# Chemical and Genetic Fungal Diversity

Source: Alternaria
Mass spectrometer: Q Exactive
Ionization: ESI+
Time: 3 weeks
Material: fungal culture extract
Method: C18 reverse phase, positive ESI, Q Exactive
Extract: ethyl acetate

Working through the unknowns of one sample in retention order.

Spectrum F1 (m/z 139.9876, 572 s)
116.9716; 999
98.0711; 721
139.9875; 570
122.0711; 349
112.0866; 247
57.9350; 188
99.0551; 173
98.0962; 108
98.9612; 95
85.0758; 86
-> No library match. Formula: undetermined.

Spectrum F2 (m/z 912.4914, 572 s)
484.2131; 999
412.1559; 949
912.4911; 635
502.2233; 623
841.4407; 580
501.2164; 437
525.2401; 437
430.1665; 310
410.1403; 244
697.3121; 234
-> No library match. Formula: undetermined.

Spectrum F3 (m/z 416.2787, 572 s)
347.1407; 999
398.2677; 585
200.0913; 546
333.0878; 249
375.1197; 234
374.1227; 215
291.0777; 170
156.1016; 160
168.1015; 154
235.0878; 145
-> Likely formula C25H37NO4 ([M+H]+, ion C25H38NO4+). Much of the strong signal is not assigned to this ion.

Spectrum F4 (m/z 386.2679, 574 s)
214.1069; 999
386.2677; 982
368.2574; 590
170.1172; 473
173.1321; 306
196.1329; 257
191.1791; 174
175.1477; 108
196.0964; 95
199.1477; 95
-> Peaks explained: 368.2574 C24H34NO2+, 196.1329 C11H18NO2+, 173.1321 C13H17+, 170.1172 C9H16NO2+. Likely formula C24H35NO3 ([M+H]+, ion C24H36NO3+). (p = 0.92)

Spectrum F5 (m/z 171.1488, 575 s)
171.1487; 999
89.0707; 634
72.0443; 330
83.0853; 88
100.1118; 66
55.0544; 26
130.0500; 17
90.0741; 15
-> Main product ions: 100.1118 C6H14N+, 89.0707 C3H9N2O+, 83.0853 C6H11+, 72.0443 C3H6NO+. Likely formula C9H18N2O ([M+H]+, ion C9H19N2O+). (p = 0.89).
Structure candidates for C9H18N2O [M+H]+, most likely first: 3-Cyclohexyl-1,1-dimethylurea, CN(C)C(=O)NC1CCCCC1 (28%); not listed (72%)

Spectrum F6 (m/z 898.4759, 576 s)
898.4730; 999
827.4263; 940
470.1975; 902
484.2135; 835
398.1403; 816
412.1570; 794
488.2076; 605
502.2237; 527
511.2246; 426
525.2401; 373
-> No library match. Formula: undetermined.

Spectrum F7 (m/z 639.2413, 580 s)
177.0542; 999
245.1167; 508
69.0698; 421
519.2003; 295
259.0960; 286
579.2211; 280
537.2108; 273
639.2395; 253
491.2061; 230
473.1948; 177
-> Fragment formulas: 579.2211 C32H35O10+, 519.2003 C30H31O8+, 259.0960 C15H15O4+, 245.1167 C15H17O3+, 177.0542 C10H9O3+, 69.0698 C5H9+. Tentatively CC(=O)OC1(C)C(=O)C2=COC3(C=C2C(=C2C(=O)C(C)(OC(C)=O)C(=O)C4=COC5(CCCC(C)O5)CC42)C1=O)CCCC(C)O3 (C34H38O12, [M+H]+). (p = 0.56).
Structure candidates for C34H38O12 [M+H]+, most likely first: CC(=O)OC1(C)C(=O)C2=COC3(C=C2C(=C2C(=O)C(C)(OC(C)=O)C(=O)C4=COC5(CCCC(C)O5)CC42)C1=O)CCCC(C)O3 (56%); Cochliodone H, CC(=O)OC1(C)C(=O)C2=COC(CCCC(C)O)=CC2=C(C2=C3CC4(CCCC(C)O4)OC=C3C(=O)C(C)(OC(C)=O)C2=O)C1=O (3%); not listed (41%)

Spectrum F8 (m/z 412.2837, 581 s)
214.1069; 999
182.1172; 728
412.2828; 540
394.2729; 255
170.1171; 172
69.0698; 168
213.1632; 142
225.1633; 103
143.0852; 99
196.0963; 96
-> Fragment formulas: 394.2729 C26H36NO2+, 182.1172 C10H16NO2+, 170.1171 C9H16NO2+, 69.0698 C5H9+. Composition C26H38NO3+; not identified further. (p = 0.99)
